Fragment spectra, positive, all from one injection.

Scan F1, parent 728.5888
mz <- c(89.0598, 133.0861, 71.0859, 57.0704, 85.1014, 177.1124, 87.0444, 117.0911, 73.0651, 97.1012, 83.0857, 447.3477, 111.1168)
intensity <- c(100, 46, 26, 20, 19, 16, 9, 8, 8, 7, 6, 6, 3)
annotation <- c(NA, NA, "C5H11+", "C4H9+", "C6H13+", NA, "C4H7O2+", "C6H13O2+", "C4H9O+", "C7H13+", "C6H11+", NA, NA)
Assignment: [M+NH4]+ of C38H78O11; a weak lead is CCCCCCCCCCCCCCCCCCOCCOCCOCCOCCOCCOCCOCCOCCOCCOCCO or something close to it. Class: Organooxygen compounds. Confidence 0.69. Elutes at 19.4 min.
Possible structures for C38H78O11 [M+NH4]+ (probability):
  CCCCCCCCCCCCCCCCCCOCCOCCOCCOCCOCCOCCOCCOCCOCCOCCO 0.69
  something else 0.31

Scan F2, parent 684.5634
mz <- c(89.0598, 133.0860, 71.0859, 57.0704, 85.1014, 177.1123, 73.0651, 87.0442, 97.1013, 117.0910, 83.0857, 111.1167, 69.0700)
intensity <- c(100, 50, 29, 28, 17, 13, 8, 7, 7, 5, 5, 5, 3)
annotation <- c(NA, NA, "C5H11+", "C4H9+", "C6H13+", NA, "C4H9O+", "C4H7O2+", "C7H13+", "C6H13O2+", "C6H11+", "C8H15+", NA)
Assignment: [M+NH4]+ of C36H74O10; a weak lead is CCCCCCCCCCCCCCCCCCOCCOCCOCCOCCOCCOCCOCCOCCOCCO or something close to it. Confidence 0.55. Elutes at 19.4 min.
Possible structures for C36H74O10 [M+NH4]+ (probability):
  CCCCCCCCCCCCCCCCCCOCCOCCOCCOCCOCCOCCOCCOCCOCCO 0.55
  something else 0.45

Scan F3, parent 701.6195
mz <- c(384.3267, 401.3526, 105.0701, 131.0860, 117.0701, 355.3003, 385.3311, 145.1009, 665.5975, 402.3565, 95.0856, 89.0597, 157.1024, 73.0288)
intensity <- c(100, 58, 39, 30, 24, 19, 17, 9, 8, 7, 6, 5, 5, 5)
annotation <- c("C26H42NO+", "C26H45N2O+", "C8H9+", "C10H11+", "C9H9+", "C25H39O+", NA, "C11H13+", "C44H77N2O2+ (loss of 2 H2O)", NA, "C7H11+", NA, NA, "C3H5O2+")
Assignment: [M+H]+ of C44H80N2O4; a weak lead is CCCCCCC(O)CCCCCCCCCCC(=O)NCc1cccc(CNC(=O)CCCCCCCCCCC(O)CCCCCC)c1 or something close to it. Confidence 0.52. Elutes at 19.3 min.
Possible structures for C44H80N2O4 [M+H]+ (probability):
  CCCCCCC(O)CCCCCCCCCCC(=O)NCc1cccc(CNC(=O)CCCCCCCCCCC(O)CCCCCC)c1 0.52
  something else 0.48

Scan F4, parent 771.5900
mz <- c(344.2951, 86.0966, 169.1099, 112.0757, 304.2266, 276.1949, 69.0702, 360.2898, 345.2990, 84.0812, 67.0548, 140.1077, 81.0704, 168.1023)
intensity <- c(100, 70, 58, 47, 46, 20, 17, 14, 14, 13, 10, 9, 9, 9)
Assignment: By mass alone: 140.1077 C8H14NO+, 86.0966 C5H12N+, 84.0812 C5H10N+, 81.0704 C6H9+, 69.0702 C5H9+, 67.0548 C5H7+. Commonly read as 86.0966 (leucine or isoleucine immonium), though other structures fit. Elutes at 19.3 min.

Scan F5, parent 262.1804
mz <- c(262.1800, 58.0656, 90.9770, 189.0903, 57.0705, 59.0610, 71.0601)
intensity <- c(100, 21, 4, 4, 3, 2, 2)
annotation <- c("precursor", "C3H8N+", NA, "C12H13O2+ (loss of C4H11N)", "C4H9+", NA, NA)
Assignment: Ion formula probably C16H24NO2+. Confidence 0.64. Elutes at 19.5 min.
Possible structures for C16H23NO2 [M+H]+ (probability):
  (2,2,6,6-tetramethylpiperidin-4-yl) benzoate, CC1(C)CC(OC(=O)c2ccccc2)CC(C)(C)N1 0.15
  something else 0.85

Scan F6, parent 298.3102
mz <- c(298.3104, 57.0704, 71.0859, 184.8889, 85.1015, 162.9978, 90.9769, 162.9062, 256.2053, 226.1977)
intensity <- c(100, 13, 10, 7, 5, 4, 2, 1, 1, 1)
annotation <- c("precursor", "C4H9+", "C5H11+", NA, "C6H13+", NA, NA, NA, NA, NA)
Assignment: Ion formula probably C19H40NO+. The call may need more than this one scan. Confidence 0.69. Elutes at 19.4 min.

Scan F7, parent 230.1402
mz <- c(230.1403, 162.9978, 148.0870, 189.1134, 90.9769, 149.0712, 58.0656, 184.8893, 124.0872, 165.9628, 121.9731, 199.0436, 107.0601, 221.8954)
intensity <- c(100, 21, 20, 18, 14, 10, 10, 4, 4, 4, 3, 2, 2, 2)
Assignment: Ion formula probably C12H16N5+. A better scan would help confirm this. Elutes at 19.5 min.

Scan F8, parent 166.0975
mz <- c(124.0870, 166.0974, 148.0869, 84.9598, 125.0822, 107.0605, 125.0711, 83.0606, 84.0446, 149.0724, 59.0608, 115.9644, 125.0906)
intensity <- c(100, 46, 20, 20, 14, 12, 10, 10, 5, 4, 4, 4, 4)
annotation <- c("C6H10N3+ (loss of C2H2O)", "precursor", "C8H10N3+ (loss of H2O)", NA, NA, "C6H7N2+ (loss of C2H5NO)", "C6H9N2O+ (loss of C2H3N)", "C4H7N2+ (loss of C4H5NO)", "C4H6NO+ (loss of C4H6N2)", NA, NA, NA, NA)
Assignment: C8H12N3O+; most likely C8H11N3O as [M+H]+. No structure assigned. Confidence 0.87. Elutes at 19.4 min.
Possible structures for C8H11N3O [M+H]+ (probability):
  N-(2,5-dimethylpyrimidin-4-yl)acetamide, CC(=O)Nc1nc(C)ncc1C (in silico) 0.09
  CC(=O)Nc1cnc(C)nc1C (in silico) 0.04
  CC(=O)Nc1nc(C)cnc1C (in silico) 0.04
  something else 0.83

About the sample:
MS platform: Q-Exactive plus
Sample: method: MS1 resolution 17K, TOP8; run type: standard; dose: concentration level 1; material: NIH standard mixture
Title: MassFuser evaluation - NIH and NIST datasets
Keywords: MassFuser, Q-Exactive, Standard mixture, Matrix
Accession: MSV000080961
